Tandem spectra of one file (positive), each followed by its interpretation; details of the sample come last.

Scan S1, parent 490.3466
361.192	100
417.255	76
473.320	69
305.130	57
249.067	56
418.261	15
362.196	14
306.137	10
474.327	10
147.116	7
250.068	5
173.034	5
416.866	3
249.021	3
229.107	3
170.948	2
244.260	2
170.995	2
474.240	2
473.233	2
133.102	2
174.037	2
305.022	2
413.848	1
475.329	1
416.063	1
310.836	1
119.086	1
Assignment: Best ion formula, uncertain: C29H49NO3P+. Class: Benzene and substituted derivatives. A better scan would help confirm this. RT 5.2 min.
Ranked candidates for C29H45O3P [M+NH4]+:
bis(2,4-ditert-butylphenyl) methyl phosphite, COP(Oc1ccc(C(C)(C)C)cc1C(C)(C)C)Oc1ccc(C(C)(C)C)cc1C(C)(C)C 0.25
CC(C)(C)c1ccc(OP(C)(=O)Oc2ccc(C(C)(C)C)cc2C(C)(C)C)c(C(C)(C)C)c1 0.07
none of these 0.68
Annotated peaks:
473.320 C29H46O3P+ (NH3 lost)
417.255 C25H38O3P+ (C4H11N lost)
361.192 C21H30O3P+ (C8H19N lost)
305.130 C17H22O3P+ (C12H27N lost)
249.067 C13H14O3P+
147.116 C11H15+

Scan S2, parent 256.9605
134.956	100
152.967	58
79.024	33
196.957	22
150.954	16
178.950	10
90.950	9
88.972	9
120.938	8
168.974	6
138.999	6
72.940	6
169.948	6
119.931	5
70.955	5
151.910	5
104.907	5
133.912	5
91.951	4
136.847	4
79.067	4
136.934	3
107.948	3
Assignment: Reads as inorganic or metal-containing ion. RT 8.0 min.

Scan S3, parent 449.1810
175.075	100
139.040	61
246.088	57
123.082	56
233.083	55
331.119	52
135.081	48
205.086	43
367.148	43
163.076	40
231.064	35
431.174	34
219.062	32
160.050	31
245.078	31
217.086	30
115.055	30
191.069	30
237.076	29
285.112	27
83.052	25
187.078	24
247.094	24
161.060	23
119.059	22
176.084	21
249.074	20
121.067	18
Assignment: Best ion formula, uncertain: C23H29O9+. RT 2.7 min.
Annotated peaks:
431.174 C23H27O8+ (H2O lost)
331.119 C18H19O6+ (C5H10O3 lost)
285.112 C17H17O4+ (C6H12O5 lost)
249.074 C13H13O5+
245.078 C14H13O4+
237.076 C12H13O5+
233.083 C13H13O4+
231.064 C13H11O4+
217.086 C13H13O3+
205.086 C12H13O3+
191.069 C11H11O3+
175.075 C11H11O2+
163.076 C10H11O2+
161.060 C10H9O2+
139.040 C7H7O3+
135.081 C9H11O+
123.082 C8H11O+
121.067 C8H9O+
115.055 C9H7+

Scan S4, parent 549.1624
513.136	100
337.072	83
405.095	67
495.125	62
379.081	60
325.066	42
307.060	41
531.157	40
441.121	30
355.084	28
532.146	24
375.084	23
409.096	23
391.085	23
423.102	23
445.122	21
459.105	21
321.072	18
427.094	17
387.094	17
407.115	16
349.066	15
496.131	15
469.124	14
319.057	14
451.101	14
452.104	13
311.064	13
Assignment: C26H29O13+; most likely C26H28O13 as [M+H]+. No structure assigned. RT 2.2 min.
Annotated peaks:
513.136 C26H25O11+ (2 H2O lost)
495.125 C26H23O10+ (3 H2O lost)
459.105 C26H19O8+ (H10O5 lost)
451.101 C24H19O9+ (C2H10O4 lost)
441.121 C23H21O9+ (C3H8O4 lost)
409.096 C15H21O13+ (C11H8 lost)
405.095 C23H17O7+ (C3H12O6 lost)
391.085 C15H19O12+ (C11H10O lost)
387.094 C16H19O11+ (C10H10O2 lost)
337.072 C19H13O6+
311.064 C10H15O11+
307.060 C18H11O5+

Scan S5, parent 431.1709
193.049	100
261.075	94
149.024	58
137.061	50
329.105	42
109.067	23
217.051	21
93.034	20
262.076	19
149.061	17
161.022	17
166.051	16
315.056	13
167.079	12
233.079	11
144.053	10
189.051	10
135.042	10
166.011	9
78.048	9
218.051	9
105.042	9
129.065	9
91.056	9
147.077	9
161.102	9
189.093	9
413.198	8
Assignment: Best ion formula, uncertain: C23H27O8+. A better scan would help confirm this. RT 3.2 min.
Annotated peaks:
329.105 C18H17O6+ (C5H10O2 lost)
261.075 C14H13O5+ (C9H14O3 lost)
233.079 C13H13O4+ (C10H14O4 lost)
217.051 C12H9O4+
193.049 C10H9O4+
189.093 C12H13O2+
161.022 C9H5O3+
149.061 C9H9O2+
149.024 C8H5O3+
137.061 C8H9O2+
93.034 C6H5O+
91.056 C7H7+

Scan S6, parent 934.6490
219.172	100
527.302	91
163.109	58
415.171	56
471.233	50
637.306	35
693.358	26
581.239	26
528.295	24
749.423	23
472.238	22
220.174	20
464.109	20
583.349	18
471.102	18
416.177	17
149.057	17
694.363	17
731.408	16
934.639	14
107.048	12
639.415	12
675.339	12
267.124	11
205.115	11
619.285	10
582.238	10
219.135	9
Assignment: Best ion formula, uncertain: C56H88NO10+. RT 5.4 min.
Annotated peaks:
934.639 precursor
749.423 C44H61O10+ (C12H27N lost)
694.363 C39H52NO10+
693.358 C40H53O10+
639.415 C35H59O10+
637.306 C36H45O10+
583.349 C31H51O10+
582.238 C31H36NO10+
581.239 C32H37O10+
528.295 C30H42NO7+
527.302 C31H43O7+
267.124 C14H19O5+
219.172 C15H23O+
107.048 C7H7O+

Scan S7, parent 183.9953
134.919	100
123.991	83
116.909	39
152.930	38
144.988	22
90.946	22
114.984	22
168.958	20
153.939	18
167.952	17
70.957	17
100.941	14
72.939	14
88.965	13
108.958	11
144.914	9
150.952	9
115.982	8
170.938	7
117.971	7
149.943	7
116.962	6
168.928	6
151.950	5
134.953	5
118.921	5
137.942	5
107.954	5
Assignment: Reads as inorganic or metal-containing ion. RT 8.1 min.

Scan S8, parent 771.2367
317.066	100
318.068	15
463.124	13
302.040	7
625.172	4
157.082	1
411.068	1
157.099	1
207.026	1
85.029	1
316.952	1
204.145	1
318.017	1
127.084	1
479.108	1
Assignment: Tentatively COc1cc(-c2oc3cc(OC4OC(COC5OC(C)C(O)C(O)C5O)C(O)C(O)C4O)cc(O)c3c(=O)c2OC2OC(C)C(O)C(O)C2O)ccc1O or a related isomer (C34H42O20, [M+H]+). Class: Flavonoids. RT 2.0 min.
Annotated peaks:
317.066 C16H13O7+

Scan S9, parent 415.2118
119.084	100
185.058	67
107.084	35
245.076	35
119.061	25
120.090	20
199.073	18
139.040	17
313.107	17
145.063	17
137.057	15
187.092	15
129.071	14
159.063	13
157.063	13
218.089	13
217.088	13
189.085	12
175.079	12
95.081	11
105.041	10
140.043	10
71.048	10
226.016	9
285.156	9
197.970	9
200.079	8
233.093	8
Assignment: Best ion formula, uncertain: C24H31O6+. A better scan would help confirm this. RT 3.5 min.
Annotated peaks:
313.107 C18H17O5+ (C6H14O lost)
217.088 C13H13O3+ (C11H18O3 lost)
199.073 C13H11O2+
185.058 C12H9O2+
145.063 C10H9O+
139.040 C7H7O3+
129.071 C10H9+
119.084 C9H11+
107.084 C8H11+
71.048 C4H7O+

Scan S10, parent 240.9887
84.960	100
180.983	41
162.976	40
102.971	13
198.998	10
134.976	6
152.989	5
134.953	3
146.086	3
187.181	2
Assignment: Reads as inorganic or metal-containing ion. RT 7.9 min.

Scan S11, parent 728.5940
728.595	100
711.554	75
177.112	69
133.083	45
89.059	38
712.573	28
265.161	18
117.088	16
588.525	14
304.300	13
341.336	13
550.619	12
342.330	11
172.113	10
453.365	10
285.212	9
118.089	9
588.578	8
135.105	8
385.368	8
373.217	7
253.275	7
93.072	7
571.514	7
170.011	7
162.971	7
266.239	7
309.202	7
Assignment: Tentatively CCCCCCCCCCCCCCCCCCOCCOCCOCCOCCOCCOCCOCCOCCOCCOCCO or a related isomer (C38H78O11, [M+NH4]+). A better scan would help confirm this. RT 5.3 min.
Ranked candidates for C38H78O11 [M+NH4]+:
CCCCCCCCCCCCCCCCCCOCCOCCOCCOCCOCCOCCOCCOCCOCCOCCO 0.65
none of these 0.35
Annotated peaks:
728.595 precursor
711.554 C38H79O11+ (NH3 lost)
385.368 C24H49O3+
304.300 C21H38N+
265.161 C19H21O+
172.113 C12H14N+

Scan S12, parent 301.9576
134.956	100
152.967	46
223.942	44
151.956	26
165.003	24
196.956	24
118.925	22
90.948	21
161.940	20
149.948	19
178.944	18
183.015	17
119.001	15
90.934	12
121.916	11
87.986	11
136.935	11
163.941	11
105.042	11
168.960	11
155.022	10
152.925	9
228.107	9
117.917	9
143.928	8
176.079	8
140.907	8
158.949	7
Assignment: Reads as inorganic or metal-containing ion. A better scan would help confirm this. RT 8.0 min.

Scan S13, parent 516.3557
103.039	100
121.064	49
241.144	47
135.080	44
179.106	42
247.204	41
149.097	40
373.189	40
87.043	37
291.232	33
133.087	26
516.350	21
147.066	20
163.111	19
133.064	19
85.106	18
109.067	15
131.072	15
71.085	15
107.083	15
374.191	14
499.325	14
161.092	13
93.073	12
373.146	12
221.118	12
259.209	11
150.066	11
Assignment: Tentatively CCCCCCCCCc1ccc(OCCOCCOCCOCCOCCOCC(=O)O)cc1 or a related isomer (C27H46O8, [M+NH4]+). RT 4.2 min.
Ranked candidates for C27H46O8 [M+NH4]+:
CCCCCCCCCc1ccc(OCCOCCOCCOCCOCCOCC(=O)O)cc1 0.42
CCC(C)CCC(CC)c1ccc(OCCOCCOCCOCCOCCOCC(=O)O)cc1 0.08
none of these 0.50
Annotated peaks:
516.350 precursor
499.325 C27H47O8+ (NH3 lost)
373.189 C18H29O8+ (C9H21N lost)
291.232 C19H31O2+
247.204 C17H27O+
241.144 C13H21O4+
221.118 C13H17O3+
179.106 C11H15O2+
163.111 C11H15O+
149.097 C10H13O+
147.066 C6H11O4+
135.080 C9H11O+
133.064 C9H9O+
131.072 C6H11O3+
121.064 C8H9O+
109.067 C7H9O+
103.039 C4H7O3+
87.043 C4H7O2+
71.085 C5H11+

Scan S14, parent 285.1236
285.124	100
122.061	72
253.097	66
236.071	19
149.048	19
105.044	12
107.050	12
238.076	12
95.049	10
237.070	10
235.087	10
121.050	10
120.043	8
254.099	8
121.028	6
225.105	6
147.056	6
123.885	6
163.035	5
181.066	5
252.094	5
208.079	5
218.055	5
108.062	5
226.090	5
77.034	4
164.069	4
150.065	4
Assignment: Best ion formula, uncertain: C16H17N2O3+. RT 1.9 min.
Ranked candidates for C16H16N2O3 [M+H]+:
COCc1cccc(NC(=O)c2cc3occc3n2C)c1 0.14
COc1ccc(-c2c(C#N)cnc(C)c2C)c(O)c1OC 0.03
none of these 0.83
Annotated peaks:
285.124 precursor
253.097 C15H13N2O2+ (CH4O lost)
236.071 C15H10NO2+ (CH7NO lost)
235.087 C15H11N2O+ (CH6O2 lost)
225.105 C14H13N2O+ (C2H4O2 lost)
181.066 C13H9O+ (C3H8N2O2 lost)
147.056 C8H7N2O+ (C8H10O2 lost)
122.061 C7H8NO+ (C9H9NO2 lost)
121.028 C7H5O2+ (C9H12N2O lost)
120.043 C7H6NO+ (C9H11NO2 lost)
107.050 C7H7O+ (C9H10N2O2 lost)
105.044 C6H5N2+ (C10H12O3 lost)
95.049 C6H7O+ (C10H10N2O2 lost)

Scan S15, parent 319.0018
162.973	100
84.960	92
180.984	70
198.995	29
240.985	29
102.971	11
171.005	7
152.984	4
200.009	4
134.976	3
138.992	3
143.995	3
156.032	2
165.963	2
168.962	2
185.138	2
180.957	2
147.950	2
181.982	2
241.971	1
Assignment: Reads as inorganic or metal-containing ion. RT 8.0 min.

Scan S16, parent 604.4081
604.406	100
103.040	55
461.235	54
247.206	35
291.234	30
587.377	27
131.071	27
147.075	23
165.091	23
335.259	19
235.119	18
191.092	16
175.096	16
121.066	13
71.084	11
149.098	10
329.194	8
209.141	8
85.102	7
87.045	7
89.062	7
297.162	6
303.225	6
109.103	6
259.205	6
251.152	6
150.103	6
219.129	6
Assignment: Best ion formula, uncertain: C31H58NO10+. A better scan would help confirm this. RT 4.1 min.
Annotated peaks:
604.406 precursor
587.377 C31H55O10+ (NH3 lost)
461.235 C22H37O10+ (C9H21N lost)
335.259 C21H35O3+
329.194 C17H29O6+
297.162 C23H21+
291.234 C19H31O2+
259.205 C18H27O+
247.206 C17H27O+
235.119 C10H19O6+
191.092 C8H15O5+
175.096 C8H15O4+
165.091 C10H13O2+
149.098 C10H13O+
131.071 C6H11O3+
121.066 C8H9O+
109.103 C8H13+
103.040 C4H7O3+
87.045 C4H7O2+
85.102 C6H13+
71.084 C5H11+

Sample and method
Instrument: Maxis II HD Bruker q-TOF
Preparation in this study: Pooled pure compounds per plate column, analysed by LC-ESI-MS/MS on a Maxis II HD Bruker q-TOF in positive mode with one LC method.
Study design: A spectral library of natural product standards from the NIH NGC collection, analysed by untargeted LC-MS/MS in positive ionization mode. Each run is a pooled well of pure compounds from a 96-well plate, so there are no experimental groups to compare.
Material: 3-(7-methyloctyl)-3,6-dihydro-1H-furo[3,4-c]furan-4-one
Run type: standard
Dataset: NIH NGC Natural Products 2406 Standards analyzed by untargeted LC-MS/MS in positive ionization mode - part 1
